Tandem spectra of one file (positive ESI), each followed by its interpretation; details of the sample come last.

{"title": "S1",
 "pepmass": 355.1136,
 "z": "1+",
 "ms2": {"111.0443": [15, "C6H7O2+"], "291.0948": [24, "C11H17NO8+•"], "292.0812": [14, "C14H14NO6+ (loss of CH5NO2)"], "293.1127": [14, "C14H17N2O5+ (loss of CH2O3)"], "309.1062": 27, "319.0901": 24, "337.1028": [81, "C15H17N2O7+ (loss of H2O)"], "337.1404": 25, "338.0875": [14, "C15H16NO8+ (loss of NH3)"], "355.1133": [100, "C15H19N2O8+ precursor"]}}
Result: Ion C15H19N2O8+, likely [M+H]+ of C15H18N2O8; structure open. Observed at 66 s.

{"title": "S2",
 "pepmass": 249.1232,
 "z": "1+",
 "ms2": {"127.0392": [4, "C6H7O3+"], "158.0966": [4, "C11H12N+ (loss of C2H5NO3)"], "161.0960": [3, "C11H13O+ (loss of C2H4N2O2)"], "172.0994": [3, "C11H12N2+•"], "187.1232": [17, "C12H15N2+ (loss of CH2O3)"], "202.0872": [3, "C12H12NO2+ (loss of CH5NO)"], "231.0800": 3, "231.1139": [12, "C13H15N2O2+ (loss of H2O)"], "231.1495": 6, "249.1239": [100, "C13H17N2O3+ precursor"]}}
Result: Ion C13H17N2O3+, likely [M+H]+ of C13H16N2O3; structure open. Observed at 110 s.

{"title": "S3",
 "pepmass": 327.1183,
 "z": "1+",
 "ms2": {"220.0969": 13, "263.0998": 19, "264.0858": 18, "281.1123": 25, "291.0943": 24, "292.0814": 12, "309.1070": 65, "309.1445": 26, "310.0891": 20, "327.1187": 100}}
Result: Composition C14H19N2O7+; not identified further. Observed at 80 s.

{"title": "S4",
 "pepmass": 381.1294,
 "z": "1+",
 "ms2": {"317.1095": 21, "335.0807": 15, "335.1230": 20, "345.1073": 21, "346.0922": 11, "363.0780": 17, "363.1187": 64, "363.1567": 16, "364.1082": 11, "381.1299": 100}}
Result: Likely metal adduct ion. Observed at 83 s.

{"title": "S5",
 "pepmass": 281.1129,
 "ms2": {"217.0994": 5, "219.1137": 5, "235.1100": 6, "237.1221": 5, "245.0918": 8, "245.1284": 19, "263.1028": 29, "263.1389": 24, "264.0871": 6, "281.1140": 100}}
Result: Composition C13H17N2O5+; not identified further. A better scan would help confirm this. Observed at 72 s.

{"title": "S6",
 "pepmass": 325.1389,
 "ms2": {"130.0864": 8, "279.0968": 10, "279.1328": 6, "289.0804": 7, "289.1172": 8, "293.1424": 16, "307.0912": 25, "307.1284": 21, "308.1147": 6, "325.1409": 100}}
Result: Tentative composition C15H21N2O6+. Observed at 81 s.

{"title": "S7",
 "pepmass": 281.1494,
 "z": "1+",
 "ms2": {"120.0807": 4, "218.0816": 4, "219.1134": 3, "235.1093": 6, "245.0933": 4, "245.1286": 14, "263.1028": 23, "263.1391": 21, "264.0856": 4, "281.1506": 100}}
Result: Composition C14H21N2O4+; not identified further. Observed at 81 s.

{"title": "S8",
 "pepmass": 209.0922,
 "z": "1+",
 "ms2": {"87.0443": [8, "C4H7O2+"], "94.0653": [10, "C6H8N+"], "103.0392": [9, "C4H7O3+"], "136.0759": [5, "C8H10NO+ (loss of C2H3NO2)"], "146.0603": [8, "C9H8NO+ (loss of CH5NO2)"], "150.0915": [5, "C9H12NO+ (loss of CHNO2)"], "174.0551": [5, "C10H8NO2+ (loss of H2O + NH3)"], "191.0818": [16, "C10H11N2O2+ (loss of H2O)"], "192.0656": [9, "C10H10NO3+ (loss of NH3)"], "209.0925": [100, "C10H13N2O3+ precursor"]}}
Result: Likely Kynurenine, Nc1ccccc1C(=O)CC(N)C(=O)O or a close isomer (C10H12N2O3, [M+H]+). Observed at 101 s.
Candidates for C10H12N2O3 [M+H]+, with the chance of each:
- Kynurenine, Nc1ccccc1C(=O)CC(N)C(=O)O (50%)
- not listed (50%)

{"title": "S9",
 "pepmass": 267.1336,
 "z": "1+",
 "ms2": {"205.0976": [3, "C11H13N2O2+ (loss of C2H6O2)"], "221.0959": 4, "221.1304": 3, "223.1086": [3, "C11H15N2O3+ (loss of C2H4O)"], "231.1142": 5, "235.1086": [3, "C12H15N2O3+ (loss of CH4O)"], "249.0872": 11, "249.1237": [19, "C13H17N2O3+ (loss of H2O)"], "250.1059": 3, "267.1346": [100, "C13H19N2O4+ precursor"]}}
Result: Ion C13H19N2O4+, likely [M+H]+ of C13H18N2O4; structure open. Observed at 92 s.

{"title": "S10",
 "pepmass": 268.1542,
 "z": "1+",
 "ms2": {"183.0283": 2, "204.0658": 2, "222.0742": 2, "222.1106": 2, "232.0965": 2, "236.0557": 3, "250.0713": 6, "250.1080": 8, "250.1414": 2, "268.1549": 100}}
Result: Tentative composition C14H22NO4+. A better scan would help confirm this. Observed at 61 s.

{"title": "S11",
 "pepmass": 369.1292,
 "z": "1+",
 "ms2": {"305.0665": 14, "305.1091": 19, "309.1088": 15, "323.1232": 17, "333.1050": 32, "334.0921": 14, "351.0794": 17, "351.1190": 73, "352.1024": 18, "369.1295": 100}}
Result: Neutral losses: NH3 to 352.1024, H2O to 351.1190, CH2O2 to 323.1232, C2H4O2 to 309.1088. Observed at 86 s.

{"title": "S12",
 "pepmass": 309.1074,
 "ms2": {"126.0551": [9, "C6H8NO2+"], "247.1084": [7, "C13H15N2O3+ (loss of CH2O3)"], "263.1024": [12, "C13H15N2O4+ (loss of CH2O2)"], "265.1198": 7, "265.1503": 5, "273.0865": [10, "C14H13N2O4+ (loss of 2 H2O)"], "291.0973": [35, "C14H15N2O5+ (loss of H2O)"], "291.1337": 22, "292.0818": [6, "C14H14NO6+ (loss of NH3)"], "309.1082": [100, "C14H17N2O6+ precursor"]}}
Result: Ion C14H17N2O6+, likely [M+H]+ of C14H16N2O6; structure open. Observed at 71 s.

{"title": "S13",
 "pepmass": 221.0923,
 "ms2": {"129.0742": 6, "130.0653": [15, "C9H8N+ (loss of C2H5NO3)"], "132.0445": [8, "C8H6NO+ (loss of C3H7NO2)"], "157.0762": [9, "C10H9N2+ (loss of CH2O2 + H2O)"], "158.0603": [30, "C10H8NO+ (loss of CH5NO2)"], "171.0849": 19, "175.0869": [100, "C10H11N2O+ (loss of CH2O2)"], "203.0819": [19, "C11H11N2O2+ (loss of H2O)"], "203.1184": 7, "221.0932": [58, "C11H13N2O3+ precursor"]}}
Result: [M+H]+ of C11H12N2O3; a weak lead is Oxindolylalanine, NC(CC1C(=O)Nc2ccccc21)C(=O)O or something close to it. Observed at 110 s.
Candidates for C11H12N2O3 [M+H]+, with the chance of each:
- Oxindolylalanine, NC(CC1C(=O)Nc2ccccc21)C(=O)O (35%)
- not listed (65%)

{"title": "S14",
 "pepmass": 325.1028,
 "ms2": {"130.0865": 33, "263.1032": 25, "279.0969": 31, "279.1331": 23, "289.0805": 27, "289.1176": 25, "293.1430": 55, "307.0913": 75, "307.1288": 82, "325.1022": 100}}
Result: Ion C14H17N2O7+, likely [M+H]+ of C14H16N2O7; structure open. Observed at 84 s.

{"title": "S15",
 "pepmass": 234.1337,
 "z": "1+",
 "ms2": {"83.0493": [39, "C5H7O+"], "99.0441": [100, "C5H7O2+"], "100.0757": [39, "C5H10NO+"], "111.0441": [54, "C6H7O2+"], "125.0598": [69, "C7H9O2+"], "128.0706": [30, "C6H10NO2+"], "142.0863": [49, "C7H12NO2+ (loss of C3H8O3)"], "167.0704": [40, "C9H11O3+ (loss of CH9NO2)"], "184.0970": [42, "C9H14NO3+ (loss of CH6O2)"], "202.1075": [63, "C9H16NO4+ (loss of CH4O)"]}}
Result: [M+H]+ of C10H19NO5; a weak lead is N-(4-hydroxy-2,5-dimethoxy-6-methyloxan-3-yl)acetamide, COC1OC(C)C(OC)C(O)C1NC(C)=O or something close to it. Observed at 78 s.

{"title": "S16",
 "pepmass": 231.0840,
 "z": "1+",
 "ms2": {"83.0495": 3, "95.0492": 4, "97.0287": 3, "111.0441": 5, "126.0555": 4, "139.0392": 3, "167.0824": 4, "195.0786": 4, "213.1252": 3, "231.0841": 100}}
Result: Ion C8H16NaO6+, likely [M+Na]+ of C8H16O6; structure open. Observed at 69 s.

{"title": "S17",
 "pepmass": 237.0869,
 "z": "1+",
 "ms2": {"127.0395": [3, "C6H7O3+"], "191.0833": 3, "192.0651": [3, "C10H10NO3+ (loss of CH3NO)"], "201.0660": [28, "C11H9N2O2+ (loss of 2 H2O)"], "205.0977": 3, "209.0923": [3, "C10H13N2O3+ (loss of CO)"], "219.0771": [38, "C11H11N2O3+ (loss of H2O)"], "219.1122": 13, "220.0962": 3, "237.0871": [100, "C11H13N2O4+ precursor"]}}
Result: Ion C11H13N2O4+, likely [M+H]+ of C11H12N2O4; structure open. Observed at 83 s.

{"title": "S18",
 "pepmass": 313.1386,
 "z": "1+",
 "ms2": {"156.1132": 7, "225.0878": [7, "C10H13N2O4+ (loss of C4H8O2)"], "267.0961": 10, "267.1333": [7, "C13H19N2O4+ (loss of CH2O2)"], "277.0792": 7, "277.1163": 9, "295.0906": 19, "295.1277": 26, "296.1130": [11, "C14H18NO6+ (loss of NH3)"], "313.1404": [100, "C14H21N2O6+ precursor"]}}
Result: Composition C14H21N2O6+; not identified further. Observed at 102 s.

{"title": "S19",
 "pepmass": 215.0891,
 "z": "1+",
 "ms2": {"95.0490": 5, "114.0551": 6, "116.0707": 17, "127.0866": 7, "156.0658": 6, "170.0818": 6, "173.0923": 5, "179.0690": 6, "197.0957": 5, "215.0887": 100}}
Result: Ion C8H16NaO5+, likely [M+Na]+ of C8H16O5; structure open. Observed at 82 s.

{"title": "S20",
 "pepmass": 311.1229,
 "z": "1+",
 "ms2": {"86.0966": [10, "C5H12N+"], "124.0757": [7, "C7H10NO+"], "126.0552": [10, "C6H8NO2+"], "140.0710": [9, "C7H10NO2+"], "247.1070": [9, "C13H15N2O3+ (loss of CH2O2 + H2O)"], "265.1177": [13, "C13H17N2O4+ (loss of CH2O2)"], "275.1010": 11, "293.1126": [40, "C14H17N2O5+ (loss of H2O)"], "294.0975": [11, "C14H16NO6+ (loss of NH3)"], "311.1239": [100, "C14H19N2O6+ precursor"]}}
Result: Ion C14H19N2O6+, likely [M+H]+ of C14H18N2O6; structure open. Observed at 96 s.

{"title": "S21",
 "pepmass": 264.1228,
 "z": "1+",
 "ms2": {"83.0494": [7, "C5H7O+"], "85.0286": [6, "C4H5O2+"], "104.0707": [11, "C4H10NO2+"], "111.0442": [11, "C6H7O2+"], "126.0551": [9, "C6H8NO2+"], "129.0547": [8, "C6H9O3+"], "214.1077": [7, "C10H16NO4+ (loss of C4H2)"], "232.1180": 19, "246.1125": [7, "C14H16NO3+ (loss of H2O)"], "264.1235": [100, "C14H18NO4+ precursor"]}}
Result: Composition C14H18NO4+; not identified further. Observed at 66 s.

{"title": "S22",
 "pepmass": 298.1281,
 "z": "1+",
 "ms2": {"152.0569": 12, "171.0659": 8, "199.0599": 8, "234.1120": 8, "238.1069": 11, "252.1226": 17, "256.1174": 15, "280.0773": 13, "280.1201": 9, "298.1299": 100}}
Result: Neutral losses: C2H2O to 256.1174, CH2O2 to 252.1226, C2H4O2 to 238.1069, CH2O2 + H2O to 234.1120. Observed at 87 s.

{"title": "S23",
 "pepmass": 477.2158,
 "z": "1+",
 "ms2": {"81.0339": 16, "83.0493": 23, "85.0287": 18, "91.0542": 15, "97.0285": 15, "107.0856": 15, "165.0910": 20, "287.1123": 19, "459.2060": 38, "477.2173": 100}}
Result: Neutral losses: H2O to 459.2060. By mass alone: 107.0856 C8H11+, 97.0285 C5H5O2+, 91.0542 C7H7+, 85.0287 C4H5O2+, 83.0493 C5H7O+, 81.0339 C5H5O+. Commonly read as 91.0542 (benzyl or tropylium), though other structures fit. Formula candidates: C22H37O9S+ (score 0.15, explains 100%). Observed at 64 s.

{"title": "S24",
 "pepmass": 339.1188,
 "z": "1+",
 "ms2": {"275.1012": [16, "C11H17NO7+•"], "277.1181": [10, "C14H17N2O4+ (loss of CH2O3)"], "279.0964": 7, "293.1119": 19, "303.0945": 13, "321.0685": 7, "321.1078": [44, "C15H17N2O6+ (loss of H2O)"], "321.1441": 10, "322.0935": [12, "C15H16NO7+ (loss of NH3)"], "339.1190": [100, "C15H19N2O7+ precursor"]}}
Result: Ion C15H19N2O7+, likely [M+H]+ of C15H18N2O7; structure open. Observed at 84 s.

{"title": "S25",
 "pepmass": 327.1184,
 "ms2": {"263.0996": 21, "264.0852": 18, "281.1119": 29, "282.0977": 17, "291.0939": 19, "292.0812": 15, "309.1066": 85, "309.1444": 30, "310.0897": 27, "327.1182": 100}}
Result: Composition C14H19N2O7+; not identified further. Another ion of the same compound would help confirm this. Observed at 103 s.

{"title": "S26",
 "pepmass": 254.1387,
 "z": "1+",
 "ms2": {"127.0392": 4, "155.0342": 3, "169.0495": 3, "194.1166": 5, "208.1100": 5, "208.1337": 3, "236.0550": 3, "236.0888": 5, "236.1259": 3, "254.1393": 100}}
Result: Neutral losses: CH2O2 to 208.1337. By mass alone: 155.0342 C7H7O4+, 127.0392 C6H7O3+. Observed at 67 s.

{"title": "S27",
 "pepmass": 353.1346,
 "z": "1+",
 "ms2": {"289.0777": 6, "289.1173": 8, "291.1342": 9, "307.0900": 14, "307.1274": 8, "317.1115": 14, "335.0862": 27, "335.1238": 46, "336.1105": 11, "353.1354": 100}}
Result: Tentative composition C16H21N2O7+. Observed at 79 s.

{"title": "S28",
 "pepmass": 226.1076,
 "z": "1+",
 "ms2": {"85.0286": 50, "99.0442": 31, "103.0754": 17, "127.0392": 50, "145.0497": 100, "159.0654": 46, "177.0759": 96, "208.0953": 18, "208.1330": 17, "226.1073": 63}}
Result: By mass alone: 159.0654 C7H11O4+, 145.0497 C6H9O4+, 127.0392 C6H7O3+, 103.0754 C5H11O2+, 99.0442 C5H7O2+, 85.0286 C4H5O2+. Observed at 68 s.

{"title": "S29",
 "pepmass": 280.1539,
 "ms2": {"126.0551": [2, "C6H8NO2+"], "138.0547": [2, "C7H8NO2+"], "230.1022": 2, "234.1106": 2, "248.0898": 3, "248.1134": 4, "262.0716": 2, "262.1043": 5, "263.1039": 3, "280.1547": [100, "C15H22NO4+ precursor"]}}
Result: Tentative composition C15H22NO4+. A better scan would help confirm this. Observed at 90 s.

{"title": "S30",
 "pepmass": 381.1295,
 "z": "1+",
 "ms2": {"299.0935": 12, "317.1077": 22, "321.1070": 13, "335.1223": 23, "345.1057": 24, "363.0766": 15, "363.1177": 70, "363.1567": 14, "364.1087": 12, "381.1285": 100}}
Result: Unassigned. Observed at 105 s.

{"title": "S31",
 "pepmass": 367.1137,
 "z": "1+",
 "ms2": {"188.0706": [17, "C11H10NO2+"], "230.0812": [27, "C13H12NO3+"], "247.1091": 16, "303.0936": 19, "321.1069": 32, "331.0884": 20, "331.1276": 16, "349.1027": [72, "C16H17N2O7+ (loss of H2O)"], "349.1405": 35, "367.1122": [100, "C16H19N2O8+ precursor"]}}
Result: Tentative composition C16H19N2O8+. Observed at 93 s.

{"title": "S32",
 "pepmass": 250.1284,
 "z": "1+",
 "ms2": {"98.0601": [16, "C5H8NO+"], "126.0551": [38, "C6H8NO2+"], "128.0707": [15, "C6H10NO2+"], "138.0551": [100, "C7H8NO2+"], "140.0708": [18, "C7H10NO2+"], "158.0814": [16, "C7H12NO3+ (loss of C3H8O3)"], "168.0658": [34, "C8H10NO3+ (loss of C2H10O3)"], "182.0814": [30, "C9H12NO3+ (loss of CH8O3)"], "200.0919": [38, "C9H14NO4+ (loss of CH6O2)"], "218.1026": [47, "C9H16NO5+ (loss of CH4O)"]}}
Result: [M+H]+ of C10H19NO6; a weak lead is COC1OC(CO)C(OC)C(O)C1NC(C)=O or something close to it. Observed at 67 s.

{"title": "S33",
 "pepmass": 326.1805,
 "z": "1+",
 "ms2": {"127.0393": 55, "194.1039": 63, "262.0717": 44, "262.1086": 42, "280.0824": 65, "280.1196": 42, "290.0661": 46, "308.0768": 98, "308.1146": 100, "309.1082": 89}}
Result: Tentative composition C13H28NO8+. This spectrum alone may not be enough to confirm it. Observed at 105 s.

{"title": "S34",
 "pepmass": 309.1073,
 "ms2": {"126.0551": [10, "C6H8NO2+"], "232.0813": [4, "C9H14NO6+ (loss of C5H3N)"], "245.0953": 5, "255.0758": [4, "C14H11N2O3+ (loss of 3 H2O)"], "263.1021": [7, "C13H15N2O4+ (loss of CH2O2)"], "273.0873": [19, "C14H13N2O4+ (loss of 2 H2O)"], "291.0972": [41, "C14H15N2O5+ (loss of H2O)"], "291.1331": 18, "292.0818": [6, "C14H14NO6+ (loss of NH3)"], "309.1080": [100, "C14H17N2O6+ precursor"]}}
Result: Ion C14H17N2O6+, likely [M+H]+ of C14H16N2O6; structure open. Observed at 95 s.

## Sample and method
Source given for the study: environmental samples
Mass spectrometer: Q-Exactive
Study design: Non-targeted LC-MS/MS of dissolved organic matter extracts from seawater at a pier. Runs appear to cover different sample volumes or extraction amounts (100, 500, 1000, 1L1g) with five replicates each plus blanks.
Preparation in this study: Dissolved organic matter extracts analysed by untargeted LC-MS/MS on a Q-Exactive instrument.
Method: Q-Exactive LC-MS/MS
Material: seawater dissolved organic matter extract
Project: DOM Scripps Pier - 02162016
